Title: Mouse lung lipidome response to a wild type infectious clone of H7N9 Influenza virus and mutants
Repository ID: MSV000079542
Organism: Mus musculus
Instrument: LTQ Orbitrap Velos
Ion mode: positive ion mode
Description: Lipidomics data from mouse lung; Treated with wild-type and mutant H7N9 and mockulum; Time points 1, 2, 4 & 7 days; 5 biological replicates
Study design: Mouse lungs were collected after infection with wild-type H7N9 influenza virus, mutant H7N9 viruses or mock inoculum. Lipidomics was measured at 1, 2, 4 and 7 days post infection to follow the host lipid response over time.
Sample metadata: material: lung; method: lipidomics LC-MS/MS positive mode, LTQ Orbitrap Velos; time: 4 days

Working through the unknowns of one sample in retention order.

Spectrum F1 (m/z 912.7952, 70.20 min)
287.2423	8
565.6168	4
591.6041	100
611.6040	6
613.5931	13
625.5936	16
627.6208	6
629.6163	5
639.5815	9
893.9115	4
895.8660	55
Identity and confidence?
Ion C58H106NO6+, likely [M+NH4]+ of C58H102O6; structure open. Class: Glycerolipids. This scan alone may not settle the call.
Peak formulas, by exact mass: 591.6041 C40H79O2+

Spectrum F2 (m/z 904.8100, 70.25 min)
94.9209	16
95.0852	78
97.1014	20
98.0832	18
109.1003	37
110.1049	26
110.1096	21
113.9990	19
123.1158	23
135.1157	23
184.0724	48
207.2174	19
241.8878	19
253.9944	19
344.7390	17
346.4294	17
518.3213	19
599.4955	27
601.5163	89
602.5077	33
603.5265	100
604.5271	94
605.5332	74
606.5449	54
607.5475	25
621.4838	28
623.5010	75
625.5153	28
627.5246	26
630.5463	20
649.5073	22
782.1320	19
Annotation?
Low-mass fragments fit 135.1157 C10H15+, 123.1158 C9H15+, 109.1003 C8H13+, 97.1014 C7H13+, 95.0852 C7H11+. No confident formula. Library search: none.

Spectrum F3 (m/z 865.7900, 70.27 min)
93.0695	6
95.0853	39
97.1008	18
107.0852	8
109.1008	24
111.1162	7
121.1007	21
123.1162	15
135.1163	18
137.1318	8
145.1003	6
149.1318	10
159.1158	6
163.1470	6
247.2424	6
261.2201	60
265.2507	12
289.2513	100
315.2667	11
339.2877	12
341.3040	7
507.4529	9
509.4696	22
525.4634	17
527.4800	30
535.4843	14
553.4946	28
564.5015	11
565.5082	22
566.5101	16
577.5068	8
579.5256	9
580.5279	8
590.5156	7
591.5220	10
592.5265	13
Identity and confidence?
Best ion formula, uncertain: C53H105N2O6+. Another ion of the same compound would help confirm this.
Peak formulas, by exact mass: 592.5265 C37H70NO4+ | 591.5220 C37H69NO4+• | 580.5279 C36H70NO4+ | 566.5101 C35H68NO4+ | 553.4946 C33H65N2O4+ | 341.3040 C21H41O3+ | 339.2877 C21H39O3+ | 315.2667 C22H35O+ | 289.2513 C20H33O+ | 265.2507 C18H33O+ | 261.2201 C18H29O+ | 163.1470 C12H19+ | 159.1158 C12H15+ | 149.1318 C11H17+ | 145.1003 C11H13+ | 137.1318 C10H17+ | 135.1163 C10H15+ | 123.1162 C9H15+ | 121.1007 C9H13+ | 111.1162 C8H15+ | 109.1008 C8H13+ | 107.0852 C8H11+ | 97.1008 C7H13+ | 95.0853 C7H11+ | 93.0695 C7H9+

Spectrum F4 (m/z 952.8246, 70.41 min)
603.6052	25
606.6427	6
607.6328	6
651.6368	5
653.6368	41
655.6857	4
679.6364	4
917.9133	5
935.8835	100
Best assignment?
The ion is C61H110NO6+. This scan alone may not settle the call. Much of the strong signal is not assigned to this ion.

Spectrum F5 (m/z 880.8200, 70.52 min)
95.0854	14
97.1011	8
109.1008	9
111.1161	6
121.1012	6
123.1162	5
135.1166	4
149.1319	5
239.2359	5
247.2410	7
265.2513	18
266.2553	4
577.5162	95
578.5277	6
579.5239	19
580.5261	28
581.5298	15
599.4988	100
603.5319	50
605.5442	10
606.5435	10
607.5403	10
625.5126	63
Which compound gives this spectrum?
Best ion formula, uncertain: C55H108NO6+. The selected precursor is its M+2 isotope peak.

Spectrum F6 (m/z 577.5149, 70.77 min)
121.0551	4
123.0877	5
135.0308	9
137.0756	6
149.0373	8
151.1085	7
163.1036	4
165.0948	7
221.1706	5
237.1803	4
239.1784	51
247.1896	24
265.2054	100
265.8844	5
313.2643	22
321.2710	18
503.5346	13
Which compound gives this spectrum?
The ion is C37H69O4+. This scan alone may not settle the call.

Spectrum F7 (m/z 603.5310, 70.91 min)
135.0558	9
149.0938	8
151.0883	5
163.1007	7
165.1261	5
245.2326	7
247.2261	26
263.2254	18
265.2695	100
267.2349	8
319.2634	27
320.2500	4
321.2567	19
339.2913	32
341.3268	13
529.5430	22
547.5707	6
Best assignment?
Best ion formula, uncertain: C39H71O4+.

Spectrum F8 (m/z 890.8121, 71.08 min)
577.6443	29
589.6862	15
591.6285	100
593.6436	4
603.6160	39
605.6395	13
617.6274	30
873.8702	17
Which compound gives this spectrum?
The ion is C56H108NO6+. This scan alone may not settle the call.

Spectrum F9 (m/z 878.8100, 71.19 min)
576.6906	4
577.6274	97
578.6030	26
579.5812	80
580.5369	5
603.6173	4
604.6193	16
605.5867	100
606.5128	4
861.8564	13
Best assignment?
Ion C55H108NO6+, likely [M+NH4]+ of C55H104O6; structure open. Class: Glycerolipids. This scan alone may not settle the call.
Peak formulas, by exact mass: 605.5867 C40H77O3+ | 577.6274 C40H81O+

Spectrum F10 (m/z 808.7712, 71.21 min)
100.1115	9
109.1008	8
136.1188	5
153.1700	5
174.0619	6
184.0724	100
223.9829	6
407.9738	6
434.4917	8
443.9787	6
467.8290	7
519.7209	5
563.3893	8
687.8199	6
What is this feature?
Low-mass fragments fit 109.1008 C8H13+, 100.1115 C6H14N+. No confident formula. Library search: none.

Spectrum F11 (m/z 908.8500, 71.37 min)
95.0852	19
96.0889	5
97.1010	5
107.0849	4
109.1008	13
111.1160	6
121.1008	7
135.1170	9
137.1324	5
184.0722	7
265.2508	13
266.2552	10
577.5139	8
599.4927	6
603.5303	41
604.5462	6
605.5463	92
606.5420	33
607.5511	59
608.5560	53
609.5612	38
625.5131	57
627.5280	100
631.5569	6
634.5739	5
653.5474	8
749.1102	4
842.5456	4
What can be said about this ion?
Low-mass fragments fit 137.1324 C10H17+, 135.1170 C10H15+, 121.1008 C9H13+, 111.1160 C8H15+, 109.1008 C8H13+, 95.0852 C7H11+. No confident formula. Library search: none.

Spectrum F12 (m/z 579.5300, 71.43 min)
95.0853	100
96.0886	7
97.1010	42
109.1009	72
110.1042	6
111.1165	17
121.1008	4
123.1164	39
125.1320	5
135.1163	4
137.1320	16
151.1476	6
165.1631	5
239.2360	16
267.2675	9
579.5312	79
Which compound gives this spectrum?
Best ion formula, uncertain: C37H71O4+.
Peak formulas, by exact mass: 579.5312 precursor | 267.2675 C18H35O+ | 239.2360 C16H31O+ | 165.1631 C12H21+ | 151.1476 C11H19+ | 137.1320 C10H17+ | 135.1163 C10H15+ | 125.1320 C9H17+ | 123.1164 C9H15+ | 121.1008 C9H13+ | 111.1165 C8H15+ | 109.1009 C8H13+ | 97.1010 C7H13+ | 95.0853 C7H11+

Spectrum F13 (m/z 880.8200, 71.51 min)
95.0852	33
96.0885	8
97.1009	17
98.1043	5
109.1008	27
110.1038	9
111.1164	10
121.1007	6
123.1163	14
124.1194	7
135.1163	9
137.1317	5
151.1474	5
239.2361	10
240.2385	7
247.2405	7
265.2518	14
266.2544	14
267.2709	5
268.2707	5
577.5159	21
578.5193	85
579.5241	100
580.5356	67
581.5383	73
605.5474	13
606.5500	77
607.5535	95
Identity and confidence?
Best ion formula, uncertain: C55H108NO6+. The selected precursor is its M+2 isotope peak.

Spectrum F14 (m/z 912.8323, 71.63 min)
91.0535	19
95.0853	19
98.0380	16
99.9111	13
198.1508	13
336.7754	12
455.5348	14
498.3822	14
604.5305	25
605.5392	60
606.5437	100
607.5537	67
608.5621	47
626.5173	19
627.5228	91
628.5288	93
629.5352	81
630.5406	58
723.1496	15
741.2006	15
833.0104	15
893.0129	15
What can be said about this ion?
Best ion formula, uncertain: C59H110NO5+. This scan alone may not settle the call.
Peak formulas, by exact mass: 630.5406 C40H72NO4+ | 629.5352 C40H71NO4+• | 628.5288 C40H70NO4+ | 627.5228 C40H69NO4+• | 606.5437 C38H72NO4+ | 604.5305 C38H70NO4+ | 95.0853 C7H11+ | 91.0535 C7H7+

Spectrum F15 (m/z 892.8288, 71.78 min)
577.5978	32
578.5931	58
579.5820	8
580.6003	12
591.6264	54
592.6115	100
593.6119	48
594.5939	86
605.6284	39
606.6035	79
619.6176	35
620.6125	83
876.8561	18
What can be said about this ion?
Best ion formula, uncertain: C56H110NO6+.

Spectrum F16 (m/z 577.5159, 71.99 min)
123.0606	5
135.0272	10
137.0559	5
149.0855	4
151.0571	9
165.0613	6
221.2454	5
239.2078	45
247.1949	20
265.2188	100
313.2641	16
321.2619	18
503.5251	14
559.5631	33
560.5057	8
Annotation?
The ion is C37H69O4+. This scan alone may not settle the call.
